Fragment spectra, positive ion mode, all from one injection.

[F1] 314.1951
81.0697[5] <C6H9+>;
83.0489[7] <C5H7O+>;
97.0647[5] <C6H9O+>;
116.1067[9];
123.1166[6] <C9H15+>;
139.0387[14] <C7H7O3+>;
177.0888[5];
209.1168[100] <C12H17O3+>;
210.1202[7];
216.1224[7] <C10H18NO4+ (C6H10O lost)>;
251.1271[75] <C14H19O4+ (C2H9NO lost)>;
252.1308[7];
255.1124[7];
297.1222[6]
Best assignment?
Ion C16H28NO5+, likely [M+NH4]+ of C16H24O5; structure open. RT 3.4 min.

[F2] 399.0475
151.0733[1];
261.0174[1];
263.0573[1];
299.0986[2];
303.0284[3] <C12H13Cl2N2O3+ (C3H5NaO2 lost)>;
304.0319[1];
339.0263[39] <C13H14Cl2N2NaO3+ (C2H4O2 lost)>;
340.0297[3];
399.0472[100] <precursor>
Which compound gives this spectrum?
Ion C15H18Cl2N2NaO5+, likely [M+Na]+ of C15H18Cl2N2O5; structure open. Another ion of the same compound would help confirm this. RT 3.3 min.

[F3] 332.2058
81.0698[32] <C6H9+>;
84.0806[46];
86.0964[33];
95.0489[27] <C6H7O+>;
102.0912[94];
116.1067[26];
123.1163[59] <C9H15+>;
139.0389[43] <C7H7O3+>;
139.0731[25];
151.0723[70];
163.0726[25];
165.0881[25];
234.1774[100];
302.1944[30] <C15H28NO5+ (CH2O lost)>
What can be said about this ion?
Tentative composition C16H30NO6+. A better scan would help confirm this. RT 3.2 min.

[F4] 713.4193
81.0697[9] <C6H9+>;
84.0806[25] <C5H10N+>;
102.0911[7] <C5H12NO+>;
115.0387[7] <C5H7O3+>;
123.1165[29] <C9H15+>;
159.0647[19] <C7H11O4+>;
166.1586[7] <C11H20N+>;
202.1069[6] <C9H16NO4+>;
216.1225[100] <C10H18NO4+>;
242.1380[6] <C12H20NO4+>;
285.1801[7] <C14H25N2O4+>;
298.2004[30] <C16H28NO4+>;
499.3002[10] <C25H43N2O8+>;
713.4191[26] <precursor>
What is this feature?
Tentative composition C36H61N2O12+. RT 3.5 min.

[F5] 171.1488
55.0545[7] <C4H7+>;
72.0443[32] <C3H6NO+ (C6H13N lost)>;
83.0853[12] <C6H11+ (C3H8N2O lost)>;
89.0707[59] <C3H9N2O+ (C6H10 lost)>;
97.0073[7];
97.1010[6] <C7H13+ (C2H6N2O lost)>;
125.0594[7];
125.9607[8];
130.0076[6];
130.9662[14];
148.0181[15];
148.9767[43];
153.0905[6];
171.1487[100] <precursor>
Best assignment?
[M+H]+ of C9H18N2O; a weak lead is 3-Cyclohexyl-1,1-dimethylurea, CN(C)C(=O)NC1CCCCC1 or something close to it. RT 3.4 min.
Possible structures for C9H18N2O [M+H]+ (probability): 3-Cyclohexyl-1,1-dimethylurea, CN(C)C(=O)NC1CCCCC1, p=48%; other, p=52%

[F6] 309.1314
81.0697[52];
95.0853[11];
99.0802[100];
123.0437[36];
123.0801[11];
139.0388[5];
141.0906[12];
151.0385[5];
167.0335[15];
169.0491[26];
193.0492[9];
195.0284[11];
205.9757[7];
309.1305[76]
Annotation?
Formula candidates: C16H21O6+ 0.85. If right, neutral C16H20O6, [M+H]+. Assuming C16H21O6+: fragment formulas: 195.0284 C9H7O5+, 193.0492 C10H9O4+, 169.0491 C8H9O4+, 167.0335 C8H7O4+, 151.0385 C8H7O3+, 141.0906 C8H13O2+, 139.0388 C7H7O3+, 123.0801 C8H11O+, 123.0437 C7H7O2+, 99.0802 C6H11O+, 95.0853 C7H11+, 81.0697 C6H9+. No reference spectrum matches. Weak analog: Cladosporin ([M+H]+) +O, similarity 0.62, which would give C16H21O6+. RT 3.4 min.

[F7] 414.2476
58.0653[47];
86.0963[25];
111.0438[46] <C6H7O2+>;
119.0854[35] <C9H11+>;
159.1165[100] <C12H15+>;
161.1323[27] <C12H17+>;
173.1321[39] <C13H17+>;
187.1476[53] <C14H19+>;
189.1271[70] <C13H17O+>;
203.1424[25] <C14H19O+>;
233.1531[46] <C15H21O2+>;
312.1687[25];
325.1784[26] <C21H25O3+ (H11NO4 lost)>;
361.2006[32] <C21H29O5+ (2 H2O + NH3 lost)>
Annotation?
Tentative composition C21H36NO7+. RT 3.2 min.

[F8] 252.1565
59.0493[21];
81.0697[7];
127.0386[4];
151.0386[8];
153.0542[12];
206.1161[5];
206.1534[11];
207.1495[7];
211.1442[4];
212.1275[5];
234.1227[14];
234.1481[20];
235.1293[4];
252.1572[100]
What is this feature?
Ion C12H23NNaO3+, likely [M+Na]+ of C12H23NO3; structure open. RT 3.2 min.

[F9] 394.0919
130.0649[8] <C9H8N+>;
139.0723[6];
148.0754[4] <C9H10NO+>;
151.0723[6];
178.0417[7] <C10H9ClN+>;
189.1272[5] <C13H17O+>;
202.1081[9];
257.0239[19] <C11H11Cl2N2O+>;
262.1295[11];
263.0575[14] <C13H12ClN2O2+>;
281.0238[4];
299.0342[100] <C13H13Cl2N2O2+ (C2H9NO3 lost)>;
300.0370[7];
376.2138[5]
Annotation?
Ion C15H22Cl2N3O5+, likely [M+NH4]+ of C15H18Cl2N2O5; structure open. RT 3.3 min.
Possible structures for C15H18Cl2N2O5 [M+NH4]+ (probability): CC(=O)Nc1ccc(C(O)C(COC(C)=O)NC(=O)C(Cl)Cl)cc1 (in silico), p=20%; other, p=80%

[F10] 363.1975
139.0387[41] <C7H7O3+>;
150.0910[91] <C9H12NO+>;
162.0909[26] <C10H12NO+>;
163.0723[100] <C6H7N6+>;
168.1015[23] <C9H14NO2+>;
177.0881[69] <C7H9N6+>;
180.1014[41] <C10H14NO2+>;
207.0985[92];
221.1165[26];
226.1068[47];
238.1070[38];
239.1240[24] <C8H19N2O6+>;
269.1342[28] <C10H17N6O3+ (C3H10O3 lost)>;
345.2049[22]
Annotation?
Ion C13H27N6O6+, likely [M+H]+ of C13H26N6O6; structure open. Likely class: Organonitrogen compounds. A better scan would help confirm this. RT 3.4 min.
Possible structures for C13H26N6O6 [M+H]+ (probability): COCN(CO)c1nc(N(CO)COC)nc(N(COC)COC)n1, p=30%; COCN(COC)c1nc(N(CO)CO)nc(N(COC)COC)n1, p=15%; other, p=55%

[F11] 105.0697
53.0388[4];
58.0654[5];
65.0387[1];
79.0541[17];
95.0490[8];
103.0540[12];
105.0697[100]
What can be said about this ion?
Composition C8H9+; not identified further. RT 3.2 min.

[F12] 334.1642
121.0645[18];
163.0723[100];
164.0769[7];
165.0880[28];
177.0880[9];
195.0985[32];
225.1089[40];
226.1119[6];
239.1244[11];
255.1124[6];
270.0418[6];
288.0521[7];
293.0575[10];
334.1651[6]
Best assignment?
Composition C18H24NO5+; not identified further. A better scan would help confirm this. Some main peaks are unassigned, so the spectrum may be mixed. RT 3.3 min.

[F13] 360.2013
116.1067[5];
130.0648[4];
139.0387[3];
151.0734[3];
193.1221[100] <C12H17O2+>;
194.1254[8];
203.1064[4];
219.1376[4];
221.1167[22];
259.0213[3];
261.1478[6] <C16H21O3+ (CH9NO4 lost)>;
289.1429[4];
301.0319[8];
307.1530[20] <C17H23O5+ (2 H2O + NH3 lost)>
Identity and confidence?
Ion C17H30NO7+, likely [M+NH4]+ of C17H26O7; structure open. RT 3.3 min.

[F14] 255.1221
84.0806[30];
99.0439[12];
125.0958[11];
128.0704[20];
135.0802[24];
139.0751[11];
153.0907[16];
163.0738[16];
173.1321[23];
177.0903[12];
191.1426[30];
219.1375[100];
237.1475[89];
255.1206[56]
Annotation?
By mass alone: 135.0802 C9H11O+, 125.0958 C8H13O+, 99.0439 C5H7O2+, 84.0806 C5H10N+. Formula: undetermined. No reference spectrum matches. RT 3.4 min.

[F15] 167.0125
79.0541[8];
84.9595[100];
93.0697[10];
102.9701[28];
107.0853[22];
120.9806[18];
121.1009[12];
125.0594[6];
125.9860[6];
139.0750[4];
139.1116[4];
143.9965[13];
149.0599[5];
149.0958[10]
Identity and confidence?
Reads as inorganic or metal-containing ion. A better scan would help confirm this. RT 3.3 min.

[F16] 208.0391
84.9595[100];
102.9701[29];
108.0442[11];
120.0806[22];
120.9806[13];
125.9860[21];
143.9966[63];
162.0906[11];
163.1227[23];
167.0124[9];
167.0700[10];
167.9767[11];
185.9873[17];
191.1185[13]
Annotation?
Likely calcium adduct ion: CaC7H10N3O2+. RT 3.3 min.

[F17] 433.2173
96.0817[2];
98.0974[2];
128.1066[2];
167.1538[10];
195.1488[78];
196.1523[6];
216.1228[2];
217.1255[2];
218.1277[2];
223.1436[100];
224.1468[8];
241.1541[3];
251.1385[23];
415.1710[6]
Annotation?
By mass alone: 167.1538 C10H19N2+. Formula candidates: C20H37N2O4S2+ 0.12. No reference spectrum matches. RT 3.5 min.

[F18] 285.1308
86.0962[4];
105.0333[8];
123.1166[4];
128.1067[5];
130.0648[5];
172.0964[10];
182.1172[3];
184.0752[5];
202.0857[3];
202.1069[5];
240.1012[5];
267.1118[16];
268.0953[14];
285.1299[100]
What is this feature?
By mass alone: 130.0648 C9H8N+, 128.1067 C7H14NO+, 123.1166 C9H15+, 86.0962 C5H12N+. Formula: undetermined. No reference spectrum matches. RT 3.4 min.

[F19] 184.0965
57.0701[16] <C4H9+>;
72.0807[100] <C4H10N+>;
73.0839[7];
81.0697[6] <C6H9+>;
83.0490[6] <C5H7O+>;
98.9840[16];
100.0755[34] <C5H10NO+ (C4H4O2 lost)>;
121.1010[6];
125.0595[12] <C7H9O2+ (C2H5NO lost)>;
127.0152[7];
139.0751[16] <C8H11O2+ (CH3NO lost)>;
156.1379[11];
167.0699[9] <C9H11O3+ (NH3 lost)>;
184.0964[44] <precursor>
Best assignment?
Ion C9H14NO3+, likely [M+H]+ of C9H13NO3; structure open. RT 3.5 min.
Possible structures for C9H13NO3 [M+H]+ (probability): 3-Aipta, CC(=O)C1=C(O)C(C(C)C)NC1=O, p=25%; 5-ethyl-3-(1-hydroxyethylidene)piperidine-2,4-dione, CCC1CNC(=O)C(=C(C)O)C1=O, p=9%; other, p=66%

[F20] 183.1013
83.0489[7] <C5H7O+>;
111.0438[21] <C6H7O2+ (C4H8O lost)>;
113.9634[35];
123.0437[11] <C7H7O2+ (C3H8O lost)>;
125.0594[13] <C7H9O2+ (C3H6O lost)>;
131.9739[22];
137.0958[11] <C9H13O+ (CH2O2 lost)>;
139.0750[19] <C8H11O2+ (C2H4O lost)>;
141.0543[13] <C7H9O3+ (C3H6 lost)>;
141.9583[9];
159.9687[15];
165.0906[26] <C10H13O2+ (H2O lost)>;
167.0698[10] <C9H11O3+ (CH4 lost)>;
183.1010[100] <precursor>
Annotation?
Ion C10H15O3+, likely [M+H]+ of C10H14O3; structure open. RT 3.3 min.

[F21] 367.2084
136.0616[1];
251.1250[2] <C12H20NaO4+>;
321.1718[1];
331.1878[1];
349.1979[10] <C18H30NaO5+ (H2O lost)>;
350.2009[1];
367.2086[100] <precursor>
Which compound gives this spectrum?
Ion C18H32NaO6+, likely [M+Na]+ of C18H32O6; structure open. RT 3.4 min.
Possible structures for C18H32O6 [M+Na]+ (probability): delta14-9-PhytoF, CCC(O)C=CC(O)C1CC(O)C(CCCCCCCC(=O)O)O1, p=9%; delta10-13-PhytoF, CCC1OC(C(O)C=CC(O)CCCCCCCC(=O)O)CC1O, p=5%; FA 18:2+4O, CCC(O)C1CC(O)C(C=CC(O)CCCCCCCC(=O)O)O1, p=4%; delta14-10-PhytoF, CCC(O)C=CC1OC(C(O)CCCCCCCC(=O)O)CC1O, p=3%; other, p=79%

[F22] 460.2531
62.0602[6] <C2H8NO+>;
81.0697[6] <C6H9+>;
84.0807[4];
89.0595[3];
102.0912[100] <C5H12NO+>;
103.0945[3];
123.1166[16] <C9H15+>;
128.1067[5] <C7H14NO+>;
145.0492[3];
159.0648[5] <C7H11O4+>;
184.1694[3];
460.2532[32] <precursor>
Identity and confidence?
Tentative composition C22H38NO9+. A better scan would help confirm this. RT 3.3 min.
Possible structures for C22H37NO9 [M+H]+ (probability): COC(=O)CCC(=O)OCCOC(=O)CCC(=O)OCCN1C(C)(C)CC(O)CC1(C)C (in silico), p=11%; other, p=89%

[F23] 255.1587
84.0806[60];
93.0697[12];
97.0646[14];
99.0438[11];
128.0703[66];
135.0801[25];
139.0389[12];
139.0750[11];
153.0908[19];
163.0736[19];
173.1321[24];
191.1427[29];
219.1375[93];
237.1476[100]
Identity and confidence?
Precursor loses H2O to 237.1476, 2 H2O to 219.1375, CH2O2 + H2O to 191.1427. By mass alone: 153.0908 C9H13O2+, 139.0389 C7H7O3+, 135.0801 C9H11O+, 99.0438 C5H7O2+, 97.0646 C6H9O+, 93.0697 C7H9+, 84.0806 C5H10N+. Formula: undetermined. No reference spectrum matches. RT 3.4 min.

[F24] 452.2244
84.0806[52] <C5H10N+>;
110.0962[4];
115.0386[2];
123.1165[17] <C9H15+>;
166.1586[31] <C11H20N+>;
167.1621[2];
298.2004[100] <C16H28NO4+>;
299.2038[10];
320.1812[2];
452.2242[30] <precursor>
Annotation?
Tentatively COC(=O)CCC(=O)OCCN1C(C)(C)CC(OC(=O)CCC(=O)OC)CC1(C)C (C21H35NO8, [M+Na]+). RT 3.4 min.
Possible structures for C21H35NO8 [M+Na]+ (probability): COC(=O)CCC(=O)OCCN1C(C)(C)CC(OC(=O)CCC(=O)OC)CC1(C)C, p=52%; other, p=48%

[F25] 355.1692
185.0542[3];
187.0959[2];
207.1129[2];
210.1115[2];
217.0801[9];
249.1065[6] <C8H14N6NaO2+>;
261.1068[3];
263.1223[5] <C9H16N6NaO2+ (C3H8O3 lost)>;
293.1325[100] <C10H18N6NaO3+ (C2H6O2 lost)>;
294.1354[7];
325.1584[11] <C11H22N6NaO4+ (CH2O lost)>;
355.1692[19] <precursor>
Which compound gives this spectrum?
Tentative composition C12H24N6NaO5+. RT 3.3 min.
Possible structures for C12H24N6O5 [M+Na]+ (probability): COCN(COC)c1nc(NCO)nc(N(COC)COC)n1, p=20%; COCNc1nc(N(CO)COC)nc(N(COC)COC)n1, p=15%; other, p=65%

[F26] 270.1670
81.0183[46] <CH5O4+>;
81.0697[7] <C6H9+>;
94.0261[10] <C3H5NNaO+>;
95.0853[7] <C7H11+>;
109.1007[6] <C8H13+>;
111.0414[25] <C4H8NaO2+>;
165.0892[9] <C8H14NaO2+>;
165.1119[19] <C7H17O4+>;
166.1198[6] <C8H17NNaO+>;
180.0993[22] <C8H15NNaO2+ (C4H10O2 lost)>;
191.1059[7];
194.1147[100] <C9H17NNaO2+ (C3H8O2 lost)>;
252.1575[8];
270.1673[50] <precursor>
What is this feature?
Ion C12H25NNaO4+, likely [M+Na]+ of C12H25NO4; structure open. RT 3.2 min.

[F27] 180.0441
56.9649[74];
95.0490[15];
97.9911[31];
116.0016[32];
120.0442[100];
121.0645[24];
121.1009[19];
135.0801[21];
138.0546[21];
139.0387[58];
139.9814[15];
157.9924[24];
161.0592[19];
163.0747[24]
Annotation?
Formula: undetermined. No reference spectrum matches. RT 3.3 min.

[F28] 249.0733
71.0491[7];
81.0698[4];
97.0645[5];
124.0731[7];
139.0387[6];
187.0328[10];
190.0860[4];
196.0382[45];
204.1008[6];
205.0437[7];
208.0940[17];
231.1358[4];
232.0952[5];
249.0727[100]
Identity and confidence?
Tentative composition C11H14NaO5+. A better scan would help confirm this. RT 3.3 min.

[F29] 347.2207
95.0489[30] <C6H7O+>;
109.1010[43] <C8H13+>;
119.0853[44] <C9H11+>;
123.0437[63] <C7H7O2+>;
133.1009[33];
135.1165[38] <C10H15+>;
141.0542[35] <C7H9O3+>;
189.1634[68] <C14H21+>;
221.1165[62] <C13H17O3+>;
311.1993[35] <C21H27O2+ (2 H2O lost)>;
328.2474[95];
329.2103[67] <C21H29O3+ (H2O lost)>;
329.2509[32];
347.2209[100] <precursor>
Identity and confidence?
Ion C21H31O4+, likely [M+H]+ of C21H30O4; structure open. RT 3.4 min.

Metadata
Source: Alternaria
Acquired on: Q Exactive
Preparation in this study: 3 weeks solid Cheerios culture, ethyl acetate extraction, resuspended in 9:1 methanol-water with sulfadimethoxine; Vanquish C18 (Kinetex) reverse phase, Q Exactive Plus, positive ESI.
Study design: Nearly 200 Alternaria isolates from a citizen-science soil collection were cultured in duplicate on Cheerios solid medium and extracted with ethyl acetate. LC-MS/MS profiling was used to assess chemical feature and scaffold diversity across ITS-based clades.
Time: 3 weeks
Method: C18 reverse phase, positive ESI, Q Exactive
Extract: ethyl acetate
Material: fungal culture extract
Study: Chemical and Genetic Fungal Diversity
